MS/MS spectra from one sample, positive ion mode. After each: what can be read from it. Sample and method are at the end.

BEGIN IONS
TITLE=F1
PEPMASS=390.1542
58.066 6 C3H8N+
213.090 5 C14H13O2+ (C6H11NO5 lost)
225.091 5 C15H13O2+ (C5H11NO5 lost)
241.086 13 C15H13O3+ (C5H11NO4 lost)
243.065 14 C14H11O4+ (C6H13NO3 lost)
253.086 6 C16H13O3+ (C4H11NO4 lost)
269.082 4 C16H13O4+ (C4H11NO3 lost)
273.061 9
294.112 5 C18H16NO3+ (C2H8O4 lost)
312.122 4 C15H20O7+•
312.195 8
329.102 6 C18H17O6+ (C2H7NO lost)
372.144 6 C20H22NO6+ (H2O lost)
390.154 100 C20H24NO7+ (precursor)
END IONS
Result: C20H24NO7+; most likely C20H23NO7 as [M+H]+. No structure assigned. Confidence 0.84. CE 27.5.

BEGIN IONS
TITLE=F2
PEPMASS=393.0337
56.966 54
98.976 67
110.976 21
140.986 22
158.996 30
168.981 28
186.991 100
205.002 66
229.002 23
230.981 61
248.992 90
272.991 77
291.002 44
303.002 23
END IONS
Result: Neutral losses: C6H10O5 to 230.981. No formula scored well. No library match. CE 27.5.

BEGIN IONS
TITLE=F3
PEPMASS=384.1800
219.080 6 C16H11O+ (C6H15NO4 lost)
235.075 10 C16H11O2+ (C6H15NO3 lost)
247.075 18
262.098 30 C18H14O2+•
263.070 14
278.093 26 C18H14O3+•
279.100 11
292.096 8
293.117 100 C19H17O3+ (C3H9NO2 lost)
294.123 21
295.094 6
310.145 38 C19H20NO3+ (C3H6O2 lost)
338.138 13 C20H20NO4+ (C2H6O lost)
356.148 6 C20H22NO5+ (C2H4 lost)
END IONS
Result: C22H26NO5+; most likely C22H25NO5 as [M+H]+. No structure assigned. Confidence 0.71. CE 27.5.
Candidates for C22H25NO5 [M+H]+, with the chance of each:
- COc1cc2c(c(OC)c1OC)-c1ccc(C)c(=O)cc1C(NC(C)=O)CC2 10%
- COc1cc2c(cc1OC)C1Cc3cc(OC)c(OC)cc3C(C2)N1C(C)=O 10%
- none of these 80%

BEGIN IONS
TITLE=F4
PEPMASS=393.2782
67.055 48 C5H7+
81.070 69 C6H9+
91.055 68 C7H7+
93.070 83 C7H9+
95.050 68 C6H7O+
95.086 55 C7H11+
105.070 100 C8H9+
107.086 58 C8H11+
119.086 94 C9H11+
121.101 43 C9H13+
133.101 52 C10H13+
145.101 71 C11H13+
157.101 58 C12H13+
159.117 44 C12H15+
END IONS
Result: C27H37O2+; most likely C27H36O2 as [M+H]+. No structure assigned. Class: Prenol lipids. Confidence 0.74. CE 27.5.
Candidates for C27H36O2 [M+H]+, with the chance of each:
- 3-hydroxy-10'-apo-alpha-carotenal, CC(C=CC=O)=CC=CC=C(C)C=CC=C(C)C=CC1C(C)=CC(O)CC1(C)C 37%
- none of these 63%

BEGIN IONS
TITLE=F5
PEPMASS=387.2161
57.071 17 C4H9+
72.081 37
81.071 15 C6H9+
91.055 13 C7H7+
93.070 22 C7H9+
95.086 11 C7H11+
119.086 15 C9H11+
154.062 21 C8H10O3+•
156.174 11
197.081 100 C10H13O4+ (C13H18O lost)
212.237 12
235.096 14 C13H15O4+ (C10H16O lost)
324.362 32
325.365 28
END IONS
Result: C23H31O5+; most likely C23H30O5 as [M+H]+. No structure assigned. Confidence 0.85. CE 27.5.

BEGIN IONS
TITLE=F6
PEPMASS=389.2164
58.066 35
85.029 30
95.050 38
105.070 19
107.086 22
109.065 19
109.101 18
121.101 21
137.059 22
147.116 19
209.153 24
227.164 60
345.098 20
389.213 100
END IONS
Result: Neutral losses: C6H10O5 to 227.164, C6H12O6 to 209.153. Fragments with one fitting formula: 147.116 C11H15+, 121.101 C9H13+, 109.101 C8H13+, 109.065 C7H9O+, 107.086 C8H11+, 105.070 C8H9+, 95.050 C6H7O+, 85.029 C4H5O2+, 58.066 C3H8N+. No formula scored well. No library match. CE 27.5.

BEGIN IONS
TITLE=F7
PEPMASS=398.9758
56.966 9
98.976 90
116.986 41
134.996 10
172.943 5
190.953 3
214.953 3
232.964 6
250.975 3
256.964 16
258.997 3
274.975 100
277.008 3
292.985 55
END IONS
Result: Reads as inorganic or metal-containing ion. Confidence 0.80. CE 27.5.

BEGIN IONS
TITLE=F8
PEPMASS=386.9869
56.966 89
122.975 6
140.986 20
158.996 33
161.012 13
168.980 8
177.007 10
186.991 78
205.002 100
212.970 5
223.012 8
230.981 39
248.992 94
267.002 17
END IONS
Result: Reads as metal adduct ion. Confidence 0.82. CE 27.5.

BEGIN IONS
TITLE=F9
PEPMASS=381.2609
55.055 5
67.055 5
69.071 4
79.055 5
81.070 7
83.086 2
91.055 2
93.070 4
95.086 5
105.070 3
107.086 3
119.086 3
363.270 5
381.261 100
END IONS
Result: Fragments with one fitting formula: 119.086 C9H11+, 107.086 C8H11+, 105.070 C8H9+, 95.086 C7H11+, 93.070 C7H9+, 91.055 C7H7+, 83.086 C6H11+, 81.070 C6H9+, 79.055 C6H7+, 69.071 C5H9+, 67.055 C5H7+, 55.055 C4H7+. Possible markers: 91.055 (benzyl or tropylium). No formula scored well. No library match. CE 27.5.

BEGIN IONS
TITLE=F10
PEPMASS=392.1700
58.066 100 C3H8N+
374.159 3
392.169 10 C20H26NO7+ (precursor)
END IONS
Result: Tentative composition C20H26NO7+. Confidence 0.77. CE 27.5.

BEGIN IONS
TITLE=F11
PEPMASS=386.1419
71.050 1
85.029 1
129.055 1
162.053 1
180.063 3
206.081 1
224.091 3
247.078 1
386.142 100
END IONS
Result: Fragments with one fitting formula: 129.055 C6H9O3+, 85.029 C4H5O2+, 71.050 C4H7O+. No formula scored well. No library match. CE 27.5.

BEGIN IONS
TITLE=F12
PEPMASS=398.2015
57.034 23 C3H5O+
69.034 63 C4H5O+
69.071 6 C5H9+
73.029 7 C3H5O2+
85.029 100 C4H5O2+
87.045 33 C4H7O2+
97.029 48 C5H5O2+
99.044 6 C5H7O2+
115.039 56 C5H7O3+
127.039 24 C6H7O3+
133.049 71 C5H9O4+
145.049 45 C6H9O4+
150.076 9 C5H12NO4+
163.060 28 C6H11O5+
END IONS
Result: Tentatively 3-Methyl-3-butenyl apiosyl-(1->6)-glucoside, C=C(C)CCOC1OC(COC2OCC(O)(CO)C2O)C(O)C(O)C1O or a related isomer (C16H28O10, [M+NH4]+). Confidence 0.51. CE 27.5.
Candidates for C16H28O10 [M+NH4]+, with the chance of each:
- 3-Methyl-3-butenyl apiosyl-(1->6)-glucoside, C=C(C)CCOC1OC(COC2OCC(O)(CO)C2O)C(O)C(O)C1O 10%
- none of these 90%

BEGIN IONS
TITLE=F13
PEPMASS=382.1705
57.071 6 C4H9+
72.045 9 C3H6NO+
85.029 8 C4H5O2+
90.055 69 C3H8NO2+
98.024 6 C4H4NO2+
110.976 7
116.034 10 C4H6NO3+
124.076 12 C7H10NO+
128.986 8
184.097 9 C9H14NO3+ (C6H14O7 lost)
185.042 15
202.108 18 C9H16NO4+ (C6H12O6 lost)
220.118 100 C9H18NO5+ (C6H10O5 lost)
221.042 9
END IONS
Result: Tentatively CC(C)(COC1OC(CO)C(O)C(O)C1O)C(O)C(=O)NCCC(=O)O or a related isomer (C15H27NO10, [M+H]+). Class: Fatty Acyls. Confidence 0.65. CE 27.5.
Candidates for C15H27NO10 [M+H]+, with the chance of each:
- CC(C)(COC1OC(CO)C(O)C(O)C1O)C(O)C(=O)NCCC(=O)O 22%
- none of these 78%

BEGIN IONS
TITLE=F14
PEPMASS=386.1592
235.075 27 C16H11O2+ (C5H13NO4 lost)
251.070 19 C16H11O3+ (C5H13NO3 lost)
263.070 21
266.093 21 C17H14O3+•
277.085 30 C18H13O3+ (C3H11NO3 lost)
278.093 35 C18H14O3+•
294.113 20 C18H16NO3+ (C3H8O3 lost)
295.095 26
309.111 100 C19H17O4+ (C2H7NO2 lost)
309.138 62 C19H19NO3+•
310.117 50
340.154 75 C20H22NO4+ (CH2O2 lost)
341.137 71 C20H21O5+ (CH3NO lost)
356.149 19 C20H22NO5+ (CH2O lost)
END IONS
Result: [M+H]+ of C21H23NO6; best candidate, uncertain: Gloriosine, COc1cc2c(c(OC)c1OC)-c1ccc(OC)c(=O)cc1C(NC=O)CC2. Confidence 0.66. CE 27.5.
Candidates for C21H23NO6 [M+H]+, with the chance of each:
- Gloriosine, COc1cc2c(c(OC)c1OC)-c1ccc(OC)c(=O)cc1C(NC=O)CC2 66%
- COC1=CC2C3=C(C(NC=O)CCc4cc(OC)c(OC)c(OC)c43)C2C1=O 3%
- none of these 31%

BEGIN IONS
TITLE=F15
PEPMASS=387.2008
58.066 16
69.034 23 C4H5O+
81.071 18 C6H9+
85.029 100 C4H5O2+
95.086 24 C7H11+
109.101 23 C8H13+
123.117 68 C9H15+
125.060 17 C7H9O2+
149.096 15 C10H13O+
189.128 17 C13H17O+ (C6H14O7 lost)
207.138 51 C13H19O2+ (C6H12O6 lost)
225.147 41
351.179 17 C19H27O6+ (2 H2O lost)
387.202 35 C19H31O8+ (precursor)
END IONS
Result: C19H31O8+; most likely C19H30O8 as [M+H]+. No structure assigned. Confidence 0.81. CE 27.5.
Candidates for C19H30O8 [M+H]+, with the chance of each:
- CC(=O)C=C(O)C1=C(C)CC(OC2OC(CO)C(O)C(O)C2O)CC1(C)C 16%
- CC(=O)C=CC12OC1(C)CC(OC1OC(CO)C(O)C(O)C1O)CC2(C)C 4%
- none of these 80%

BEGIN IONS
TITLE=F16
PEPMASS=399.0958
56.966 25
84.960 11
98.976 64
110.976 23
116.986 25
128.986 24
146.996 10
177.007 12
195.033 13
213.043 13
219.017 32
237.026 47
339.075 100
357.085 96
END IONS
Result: Reads as calcium adduct ion (CaC17H22NO6Na+). Confidence 0.63. CE 27.5.

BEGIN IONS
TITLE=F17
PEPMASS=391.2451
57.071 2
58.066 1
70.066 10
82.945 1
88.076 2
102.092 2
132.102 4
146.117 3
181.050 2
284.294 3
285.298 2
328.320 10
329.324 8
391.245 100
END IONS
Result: Fragments with one fitting formula: 102.092 C5H12NO+, 88.076 C4H10NO+, 70.066 C4H8N+. Possible markers: 70.066 (proline immonium). No formula scored well. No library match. CE 27.5.

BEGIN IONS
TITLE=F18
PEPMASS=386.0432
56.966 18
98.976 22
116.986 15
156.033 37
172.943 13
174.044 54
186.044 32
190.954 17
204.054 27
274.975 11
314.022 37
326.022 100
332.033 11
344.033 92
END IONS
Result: Neutral losses: C2H2O to 344.033, C2H4O2 to 326.022. No formula scored well. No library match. CE 27.5.

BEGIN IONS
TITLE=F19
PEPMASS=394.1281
263.093 8 C17H13NO2+•
264.101 5 C17H14NO2+ (C5H6O4 lost)
292.096 21 C18H14NO3+ (C4H6O3 lost)
294.112 7 C18H16NO3+ (C4H4O3 lost)
307.120 6 C19H17NO3+•
308.091 8 C18H14NO4+ (C4H6O2 lost)
320.091 8 C19H14NO4+ (C3H6O2 lost)
322.107 13 C19H16NO4+ (C3H4O2 lost)
335.114 13 C20H17NO4+•
338.138 13 C20H20NO4+ (C2O2 lost)
348.086 11 C20H14NO5+ (C2H6O lost)
350.102 14 C20H16NO5+ (C2H4O lost)
351.108 6
394.128 100 C22H20NO6+ (precursor)
END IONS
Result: Tentative composition C22H20NO6+. Confidence 0.83. CE 27.5.

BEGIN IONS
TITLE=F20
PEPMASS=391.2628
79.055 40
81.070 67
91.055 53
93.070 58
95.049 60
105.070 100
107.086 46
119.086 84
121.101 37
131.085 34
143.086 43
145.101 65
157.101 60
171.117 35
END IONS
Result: Candidate ion formulas, none certain: C27H35O2+ (score 0.88, explains 96%); C19H39N2O4S+ (score 0.12, explains 100%). Assuming C27H35O2+: fragment formulas: 171.117 C13H15+, 157.101 C12H13+, 145.101 C11H13+, 143.086 C11H11+, 131.085 C10H11+, 121.101 C9H13+, 119.086 C9H11+, 107.086 C8H11+, 105.070 C8H9+, 95.049 C6H7O+, 93.070 C7H9+, 91.055 C7H7+, 81.070 C6H9+, 79.055 C6H7+. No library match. CE 27.5.

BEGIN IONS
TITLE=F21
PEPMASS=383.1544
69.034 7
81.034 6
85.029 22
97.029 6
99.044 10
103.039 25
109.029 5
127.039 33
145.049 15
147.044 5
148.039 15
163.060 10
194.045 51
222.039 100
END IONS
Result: Composition C15H27O11+; not identified further. Some main peaks are unassigned, so the spectrum may be mixed. CE 27.5.

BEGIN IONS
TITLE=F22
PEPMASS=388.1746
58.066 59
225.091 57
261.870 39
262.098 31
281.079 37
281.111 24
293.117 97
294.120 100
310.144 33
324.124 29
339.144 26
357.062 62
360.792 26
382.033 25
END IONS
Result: Tentative composition C21H26NO6+. CE 27.5.

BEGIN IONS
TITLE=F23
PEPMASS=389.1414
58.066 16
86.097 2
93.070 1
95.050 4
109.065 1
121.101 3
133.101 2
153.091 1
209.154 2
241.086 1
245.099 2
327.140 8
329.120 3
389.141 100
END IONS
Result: Neutral losses: C2H4O2 to 329.120. Fragments with one fitting formula: 133.101 C10H13+, 121.101 C9H13+, 109.065 C7H9O+, 95.050 C6H7O+, 93.070 C7H9+, 86.097 C5H12N+, 58.066 C3H8N+. No formula scored well. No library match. CE 27.5.

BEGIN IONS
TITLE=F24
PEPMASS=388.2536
58.066 9
87.045 4
89.060 100 C4H9O2+ (*CCOCCO)
93.070 2
107.086 2
133.086 56 C6H13O3+ (*CCOCCOCCO)
177.112 21 C8H17O4+ (*CCOCCOCCOCCO)
191.143 2
221.139 4
272.091 3
310.179 3
370.201 14
371.228 15 C16H35O9+ (NH3 lost)
388.250 10 C16H38NO9+ (precursor)
END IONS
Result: [M+NH4]+ of C16H34O9, probably Octaethylene glycol, OCCOCCOCCOCCOCCOCCOCCOCCO. Confidence 0.88. CE 27.5.
Candidates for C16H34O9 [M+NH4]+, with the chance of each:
- Octaethylene glycol, OCCOCCOCCOCCOCCOCCOCCOCCO 88%
- none of these 12%

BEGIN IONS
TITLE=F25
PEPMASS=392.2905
56.050 2
58.066 11 C3H8N+
72.081 2
79.055 3
91.055 2
100.113 3
103.055 2
105.070 13 C8H9+
135.080 100 C9H11O+
166.123 41 C10H16NO+
227.176 3
328.228 2
356.222 5
374.233 24
END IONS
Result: Tentative composition C22H38N3O3+. Confidence 0.56. CE 27.5.

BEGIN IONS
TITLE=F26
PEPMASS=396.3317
57.071 31 C4H9+
71.086 28 C5H11+
73.066 6 C4H9O+
83.086 4 C6H11+
85.102 24 C6H13+
89.060 100 C4H9O2+
133.086 46 C6H13O3+
141.164 4
151.096 4
177.112 9 C8H17O4+
185.191 5 C12H25O+
229.217 7
239.149 21 C10H23O6+ (C10H23N lost)
379.305 22 C20H43O6+ (NH3 lost)
END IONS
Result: Tentatively 2-[2-[2-[2-(2-decoxyethoxy)ethoxy]ethoxy]ethoxy]ethanol, CCCCCCCCCCOCCOCCOCCOCCOCCO or a related isomer (C20H42O6, [M+NH4]+). Class: Organooxygen compounds. Confidence 0.53. CE 27.5.
Candidates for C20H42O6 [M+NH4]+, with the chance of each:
- 2-[2-[2-[2-(2-decoxyethoxy)ethoxy]ethoxy]ethoxy]ethanol, CCCCCCCCCCOCCOCCOCCOCCOCCO 53%
- CCCCC(C)CCCCOCCOCCOCCOCCOCCO 6%
- CCCCCCC(C)CCOCCOCCOCCOCCOCCO 5%
- CC(C)CCCCCCCOCCOCCOCCOCCOCCO 4%
- CCCCCC(C)CCCOCCOCCOCCOCCOCCO 4%
- none of these 28%

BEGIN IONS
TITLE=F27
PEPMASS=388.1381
181.050 5 C9H9O4+
239.070 5 C15H11O3+ (C5H11NO4 lost)
253.086 6 C16H13O3+ (C4H9NO4 lost)
268.072 4
269.081 5 C16H13O4+ (C4H9NO3 lost)
281.080 21 C17H13O4+ (C3H9NO3 lost)
283.096 29 C17H15O4+ (C3H7NO3 lost)
297.075 16 C17H13O5+ (C3H9NO2 lost)
311.088 4
312.099 11 C18H16O5+•
326.138 26 C19H20NO4+ (CH2O3 lost)
327.122 100 C19H19O5+ (CH3NO2 lost)
328.126 7
370.128 44 C20H20NO6+ (H2O lost)
END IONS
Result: Tentative composition C20H22NO7+. Confidence 0.81. CE 27.5.

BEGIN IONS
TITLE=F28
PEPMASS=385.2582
67.055 35 C5H7+
79.055 25 C6H7+
81.070 38 C6H9+
91.055 30 C7H7+
93.070 36 C7H9+
95.050 24 C6H7O+
95.086 24 C7H11+
105.070 25 C8H9+
121.065 30 C8H9O+
121.101 23 C9H13+
131.086 28 C10H11+
165.127 24 C11H17O+
181.122 100 C11H17O2+
351.252 63
END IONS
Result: C21H37O6+; most likely C21H36O6 as [M+H]+. No structure assigned. Confidence 0.80. CE 27.5.

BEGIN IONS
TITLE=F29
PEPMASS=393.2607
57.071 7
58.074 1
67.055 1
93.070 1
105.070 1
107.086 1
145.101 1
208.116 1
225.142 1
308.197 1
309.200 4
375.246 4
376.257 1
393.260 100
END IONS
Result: Tentative composition C21H38NaO5+. CE 27.5.

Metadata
Source given for the study: Aconitum carmichaelii
Instrument: Q Exactive
Project: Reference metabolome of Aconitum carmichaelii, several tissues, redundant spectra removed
